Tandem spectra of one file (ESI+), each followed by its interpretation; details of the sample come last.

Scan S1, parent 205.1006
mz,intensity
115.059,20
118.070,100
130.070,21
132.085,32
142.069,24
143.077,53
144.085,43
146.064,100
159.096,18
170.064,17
C11H13N2O2+; most likely C11H12N2O2 as [M+H]+. No structure assigned. Much of the strong signal is not assigned to this ion. tR 61 s.

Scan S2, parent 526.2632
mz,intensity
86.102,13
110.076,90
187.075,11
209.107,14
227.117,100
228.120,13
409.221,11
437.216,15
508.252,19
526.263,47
Tentatively CC(C)CC(NC(=O)CNC(=O)C(N)CCC(=O)O)C(=O)NC(Cc1cnc[nH]1)C(=O)NC(C)C(=O)O or a related isomer (C22H35N7O8, [M+H]+). This scan alone may not settle the call. tR 63 s.
Structure candidates for C22H35N7O8 [M+H]+, most likely first: CC(C)CC(NC(=O)CNC(=O)C(N)CCC(=O)O)C(=O)NC(Cc1cnc[nH]1)C(=O)NC(C)C(=O)O: 0.20 | none of these: 0.80
Peak assignments: 209.107: C14H13N2+ | 227.117: C14H15N2O+ | 409.221: C18H29N6O5+ (loss of C4H7NO3) | 437.216: C19H29N6O6+ (loss of C3H7NO2) | 508.252: C22H34N7O7+ (loss of H2O) | 526.263: C22H36N7O8+ precursor

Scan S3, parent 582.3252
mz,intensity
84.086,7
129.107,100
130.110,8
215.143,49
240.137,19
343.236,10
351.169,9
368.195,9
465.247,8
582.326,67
C26H44N7O8+; most likely C26H43N7O8 as [M+H]+. No structure assigned. tR 65 s.

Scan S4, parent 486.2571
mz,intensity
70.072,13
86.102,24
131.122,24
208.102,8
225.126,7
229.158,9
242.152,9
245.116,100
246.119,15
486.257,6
Best ion formula, uncertain: C21H36N5O8+. tR 66 s.
Peak assignments: 229.158: C16H21O+ | 486.257: C21H36N5O8+ precursor

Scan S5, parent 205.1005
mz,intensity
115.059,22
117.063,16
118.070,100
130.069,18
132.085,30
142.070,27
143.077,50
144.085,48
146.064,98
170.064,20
C11H13N2O2+; most likely C11H12N2O2 as [M+H]+. No structure assigned. Much of the strong signal is not assigned to this ion. tR 67 s.

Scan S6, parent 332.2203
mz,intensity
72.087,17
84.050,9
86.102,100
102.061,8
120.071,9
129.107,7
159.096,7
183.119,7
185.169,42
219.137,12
Best ion formula, uncertain: C15H30N3O5+. Much of the strong signal is not assigned to this ion. tR 68 s.

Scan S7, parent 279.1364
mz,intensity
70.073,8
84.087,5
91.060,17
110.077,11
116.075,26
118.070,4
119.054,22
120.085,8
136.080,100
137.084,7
Composition C14H19N2O4+; not identified further. This scan alone may not settle the call. Much of the strong signal is not assigned to this ion. tR 69 s.

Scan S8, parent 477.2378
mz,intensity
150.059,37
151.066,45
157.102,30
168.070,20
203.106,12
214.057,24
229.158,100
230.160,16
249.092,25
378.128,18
C20H37N4O7S+; most likely C20H36N4O7S as [M+H]+. No structure assigned. tR 73 s.
Structure candidates for C20H36N4O7S [M+H]+, most likely first: CCC(C)C(NC(=O)C1CCCN1C(=O)C(CCS(C)=O)NC(=O)C(N)C(C)O)C(=O)O (in silico): 0.08 | CC(C)CC(NC(=O)C1CCCN1C(=O)C(CCS(C)=O)NC(=O)C(N)C(C)O)C(=O)O (in silico): 0.03 | none of these: 0.89
Peak assignments: 150.059: C5H12NO2S+ | 157.102: C12H13+ | 168.070: C5H14NO3S+ | 203.106: C13H15O2+ | 229.158: C16H21O+

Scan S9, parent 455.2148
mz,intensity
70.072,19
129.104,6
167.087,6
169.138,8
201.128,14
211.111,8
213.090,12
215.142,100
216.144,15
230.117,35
C20H31N4O8+; most likely C20H30N4O8 as [M+H]+. No structure assigned. This scan alone may not settle the call. tR 75 s.
Structure candidates for C20H30N4O8 [M+H]+, most likely first: CC(C)C(NC(=O)C1CCCN1C(=O)C(CCC(=O)O)NC(=O)C1CCC(=O)N1)C(=O)O (in silico): 0.18 | none of these: 0.82
Peak assignments: 167.087: C13H11+ | 201.128: C14H17O+ | 211.111: C15H15O+ | 215.142: C15H19O+ | 230.117: C14H16NO2+

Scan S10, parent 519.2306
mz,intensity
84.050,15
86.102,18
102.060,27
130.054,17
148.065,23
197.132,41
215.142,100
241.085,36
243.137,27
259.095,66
C21H35N4O11+; most likely C21H34N4O11 as [M+H]+. No structure assigned. Class: Polypeptides. This scan alone may not settle the call. tR 76 s.
Structure candidates for C21H34N4O11 [M+H]+, most likely first: CC(C)CC(NC(=O)C(N)CCC(=O)O)C(=O)NC(CCC(=O)O)C(=O)NC(CCC(=O)O)C(=O)O (in silico): 0.13 | none of these: 0.87
Peak assignments: 197.132: C15H17+ | 215.142: C15H19O+ | 241.085: C15H13O3+ | 243.137: C16H19O2+

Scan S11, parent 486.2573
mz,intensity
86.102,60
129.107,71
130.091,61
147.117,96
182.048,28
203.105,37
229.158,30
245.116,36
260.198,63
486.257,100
Best ion formula, uncertain: C21H36N5O8+. tR 77 s.
Peak assignments: 147.117: C11H15+ | 229.158: C16H21O+ | 260.198: C12H26N3O3+ | 486.257: C21H36N5O8+ precursor

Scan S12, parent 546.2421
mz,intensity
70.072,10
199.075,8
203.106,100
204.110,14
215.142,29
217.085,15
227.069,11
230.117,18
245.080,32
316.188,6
C22H36N5O11+; most likely C22H35N5O11 as [M+H]+. No structure assigned. tR 80 s.
Structure candidates for C22H35N5O11 [M+H]+, most likely first: CC(C)C(NC(=O)C(CCC(=O)O)NC(=O)C(N)CC(=O)O)C(=O)N1CCCC1C(=O)NC(CO)C(=O)O (in silico): 0.13 | CC(C)C(NC(=O)C(CC(=O)O)NC(=O)C(N)CCC(=O)O)C(=O)N1CCCC1C(=O)NC(CO)C(=O)O (in silico): 0.04 | none of these: 0.83
Peak assignments: 199.075: C13H11O2+ | 203.106: C13H15O2+ | 215.142: C15H19O+ | 217.085: C13H13O3+ | 227.069: C14H11O3+ | 230.117: C14H16NO2+

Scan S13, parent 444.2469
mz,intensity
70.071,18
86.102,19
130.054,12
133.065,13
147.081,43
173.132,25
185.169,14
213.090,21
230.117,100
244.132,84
C19H34N5O7+; most likely C19H33N5O7 as [M+H]+. No structure assigned. This scan alone may not settle the call. tR 81 s.
Peak assignments: 133.065: C9H9O+ | 147.081: C10H11O+ | 173.132: C13H17+ | 213.090: C14H13O2+ | 230.117: C14H16NO2+

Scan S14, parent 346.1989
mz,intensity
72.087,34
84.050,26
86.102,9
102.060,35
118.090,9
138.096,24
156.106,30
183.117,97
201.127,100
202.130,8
Best ion formula, uncertain: C15H28N3O6+. This spectrum alone may not be enough to confirm it. tR 83 s.
Structure candidates for C15H27N3O6 [M+H]+, most likely first: Leu-Val-Asp, CC(C)CC(N)C(=O)NC(C(=O)NC(CC(=O)O)C(=O)O)C(C)C: 0.21 | Ile-Val-Asp, CCC(C)C(N)C(=O)NC(C(=O)NC(CC(=O)O)C(=O)O)C(C)C: 0.05 | none of these: 0.74
Peak assignments: 183.117: C14H15+ (loss of CH13N3O6) | 201.127: C14H17O+ (loss of CH11N3O5)

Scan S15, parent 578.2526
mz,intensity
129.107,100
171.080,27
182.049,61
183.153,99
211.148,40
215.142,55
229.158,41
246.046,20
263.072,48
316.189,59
C23H40N5O10S+; most likely C23H39N5O10S as [M+H]+. No structure assigned. Class: Polypeptides. tR 84 s.
Peak assignments: 171.080: C12H11O+ | 211.148: C16H19+ | 215.142: C15H19O+ | 229.158: C16H21O+

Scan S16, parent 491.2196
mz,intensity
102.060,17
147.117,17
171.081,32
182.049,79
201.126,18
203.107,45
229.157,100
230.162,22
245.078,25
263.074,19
C20H35N4O8S+; most likely C20H34N4O8S as [M+H]+. No structure assigned. This scan alone may not settle the call. tR 85 s.
Peak assignments: 147.117: C11H15+ | 171.081: C12H11O+ | 182.049: C5H12NO4S+ | 203.107: C13H15O2+

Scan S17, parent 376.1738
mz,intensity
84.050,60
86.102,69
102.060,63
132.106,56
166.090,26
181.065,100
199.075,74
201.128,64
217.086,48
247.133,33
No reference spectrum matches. No formula scored well. Neutral losses: C5H7NO3 to 247.133. tR 86 s.

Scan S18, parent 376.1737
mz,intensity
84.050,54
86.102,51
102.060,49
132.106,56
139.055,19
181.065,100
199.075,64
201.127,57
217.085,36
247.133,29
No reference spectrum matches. No formula scored well. Neutral losses: C5H7NO3 to 247.133. tR 88 s.

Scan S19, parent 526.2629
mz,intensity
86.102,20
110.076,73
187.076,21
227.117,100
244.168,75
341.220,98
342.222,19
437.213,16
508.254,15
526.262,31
Tentatively CC(C)CC(NC(=O)CNC(=O)C(N)CCC(=O)O)C(=O)NC(Cc1cnc[nH]1)C(=O)NC(C)C(=O)O or a related isomer (C22H35N7O8, [M+H]+). tR 93 s.
Structure candidates for C22H35N7O8 [M+H]+, most likely first: CC(C)CC(NC(=O)CNC(=O)C(N)CCC(=O)O)C(=O)NC(Cc1cnc[nH]1)C(=O)NC(C)C(=O)O: 0.24 | CCC(C)C(NC(=O)CNC(=O)C(N)CCC(=O)O)C(=O)NC(Cc1cnc[nH]1)C(=O)NC(C)C(=O)O (in silico): 0.03 | none of these: 0.73
Peak assignments: 187.076: C12H11O2+ | 227.117: C14H15N2O+ | 437.213: C19H29N6O6+ (loss of C3H7NO2) | 508.254: C22H34N7O7+ (loss of H2O) | 526.262: C22H36N7O8+ precursor

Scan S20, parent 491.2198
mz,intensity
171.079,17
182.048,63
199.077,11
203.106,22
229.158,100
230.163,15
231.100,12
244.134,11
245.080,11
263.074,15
C20H35N4O8S+; most likely C20H34N4O8S as [M+H]+. No structure assigned. This scan alone may not settle the call. tR 93 s.
Peak assignments: 182.048: C5H12NO4S+ | 203.106: C13H15O2+ | 229.158: C16H21O+ | 244.134: C15H18NO2+

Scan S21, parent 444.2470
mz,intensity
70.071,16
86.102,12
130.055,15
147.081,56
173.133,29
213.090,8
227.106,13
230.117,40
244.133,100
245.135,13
C19H34N5O7+; most likely C19H33N5O7 as [M+H]+. No structure assigned. This scan alone may not settle the call. tR 94 s.
Structure candidates for C19H33N5O7 [M+H]+, most likely first: CCC(C)C(NC(=O)C(N)CO)C(=O)N1CCCC1C(=O)NC(CCC(N)=O)C(=O)O (in silico): 0.10 | CC(C)CC(NC(=O)C(N)CO)C(=O)N1CCCC1C(=O)NC(CCC(N)=O)C(=O)O (in silico): 0.05 | none of these: 0.85
Peak assignments: 147.081: C10H11O+ | 173.133: C13H17+ | 213.090: C14H13O2+ | 227.106: C15H15O2+ | 230.117: C14H16NO2+ | 244.133: C15H18NO2+

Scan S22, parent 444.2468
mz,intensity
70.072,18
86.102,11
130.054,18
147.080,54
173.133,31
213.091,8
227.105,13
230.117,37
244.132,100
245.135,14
C19H34N5O7+; most likely C19H33N5O7 as [M+H]+. No structure assigned. This scan alone may not settle the call. tR 96 s.
Structure candidates for C19H33N5O7 [M+H]+, most likely first: CCC(C)C(NC(=O)C(N)CO)C(=O)N1CCCC1C(=O)NC(CCC(N)=O)C(=O)O (in silico): 0.10 | CC(C)CC(NC(=O)C(N)CO)C(=O)N1CCCC1C(=O)NC(CCC(N)=O)C(=O)O (in silico): 0.05 | none of these: 0.85
Peak assignments: 147.080: C10H11O+ | 173.133: C13H17+ | 213.091: C14H13O2+ | 230.117: C14H16NO2+ | 244.132: C15H18NO2+

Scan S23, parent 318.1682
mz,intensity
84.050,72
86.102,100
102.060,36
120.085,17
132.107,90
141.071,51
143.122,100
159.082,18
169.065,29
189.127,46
Best ion formula, uncertain: C13H24N3O6+. This spectrum alone may not be enough to confirm it. Much of the strong signal is not assigned to this ion. tR 98 s.

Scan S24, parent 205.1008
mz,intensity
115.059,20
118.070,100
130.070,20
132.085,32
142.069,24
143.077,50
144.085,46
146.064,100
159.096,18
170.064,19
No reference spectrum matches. Tentative formulas, best first: C8H17N2O2S+ 0.89. If right, neutral C8H16N2O2S, [M+H]+. If C8H17N2O2S+: fragments: 170.064 C8H12NOS+, 159.096 C7H15N2S+, 146.064 C6H12NOS+, 144.085 C7H14NS+, 142.069 C7H12NS+, 132.085 C6H14NS+, 130.070 C6H12NS+, 118.070 C5H12NS+, 115.059 C6H11S+. Neutral losses: H2O + NH3 to 170.064, CH2O2 to 159.096, C2H5NO2 to 130.070. tR 99 s.

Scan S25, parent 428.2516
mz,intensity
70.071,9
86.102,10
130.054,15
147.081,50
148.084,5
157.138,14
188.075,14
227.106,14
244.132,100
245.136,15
Best ion formula, uncertain: C19H34N5O6+. tR 103 s.
Structure candidates for C19H33N5O6 [M+H]+, most likely first: CCC(C)C(NC(=O)C(C)N)C(=O)N1CCCC1C(=O)NC(CCC(N)=O)C(=O)O (in silico): 0.09 | CC(C)CC(NC(=O)C(C)N)C(=O)N1CCCC1C(=O)NC(CCC(N)=O)C(=O)O (in silico): 0.04 | none of these: 0.87
Peak assignments: 147.081: C10H11O+ | 227.106: C15H15O2+

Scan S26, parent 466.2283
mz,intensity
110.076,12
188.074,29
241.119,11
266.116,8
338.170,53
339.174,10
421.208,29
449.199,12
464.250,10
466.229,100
C19H33N5NaO7+; most likely C19H33N5O7 as [M+Na]+. No structure assigned. tR 103 s.
Peak assignments: 421.208: C18H30N4NaO6+ (loss of CH3NO) | 449.199: C19H30N4NaO7+ (loss of NH3) | 466.229: C19H33N5NaO7+ precursor

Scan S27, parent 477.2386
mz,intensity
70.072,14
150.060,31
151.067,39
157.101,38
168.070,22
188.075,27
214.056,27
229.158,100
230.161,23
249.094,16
C20H37N4O7S+; most likely C20H36N4O7S as [M+H]+. No structure assigned. This scan alone may not settle the call. tR 104 s.
Structure candidates for C20H36N4O7S [M+H]+, most likely first: CCC(C)C(NC(=O)C1CCCN1C(=O)C(CCS(C)=O)NC(=O)C(N)C(C)O)C(=O)O (in silico): 0.07 | CC(C)CC(NC(=O)C1CCCN1C(=O)C(CCS(C)=O)NC(=O)C(N)C(C)O)C(=O)O (in silico): 0.03 | none of these: 0.90
Peak assignments: 150.060: C5H12NO2S+ | 157.101: C12H13+ | 168.070: C5H14NO3S+ | 188.075: C8H14NO2S+ | 229.158: C16H21O+ | 249.094: C14H17O2S+

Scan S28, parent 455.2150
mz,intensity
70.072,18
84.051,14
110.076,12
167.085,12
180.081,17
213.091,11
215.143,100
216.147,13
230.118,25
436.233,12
Best ion formula, uncertain: C20H31N4O8+. This spectrum alone may not be enough to confirm it. tR 106 s.
Peak assignments: 167.085: C13H11+ | 180.081: C13H10N+ | 213.091: C14H13O2+ | 215.143: C15H19O+ | 230.118: C14H16NO2+

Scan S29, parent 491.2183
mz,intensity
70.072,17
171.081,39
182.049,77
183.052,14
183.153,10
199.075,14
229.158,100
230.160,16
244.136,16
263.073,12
C20H35N4O8S+; most likely C20H34N4O8S as [M+H]+. No structure assigned. This scan alone may not settle the call. tR 111 s.
Peak assignments: 171.081: C12H11O+ | 182.049: C5H12NO4S+

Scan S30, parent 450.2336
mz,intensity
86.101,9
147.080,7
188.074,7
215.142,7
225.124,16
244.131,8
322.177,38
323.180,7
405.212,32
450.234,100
C19H33N5NaO6+; most likely C19H33N5O6 as [M+Na]+. No structure assigned. Class: Polypeptides. tR 111 s.
Peak assignments: 405.212: C18H30N4NaO5+ (loss of CH3NO) | 450.234: C19H33N5NaO6+ precursor

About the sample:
Organism: Staphylococcus aureus
MS platform: maXis
Preparation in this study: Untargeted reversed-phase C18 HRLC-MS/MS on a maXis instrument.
Medium: RPMI
Method: RP-C18 untargeted LC-MS/MS, maXis
Title: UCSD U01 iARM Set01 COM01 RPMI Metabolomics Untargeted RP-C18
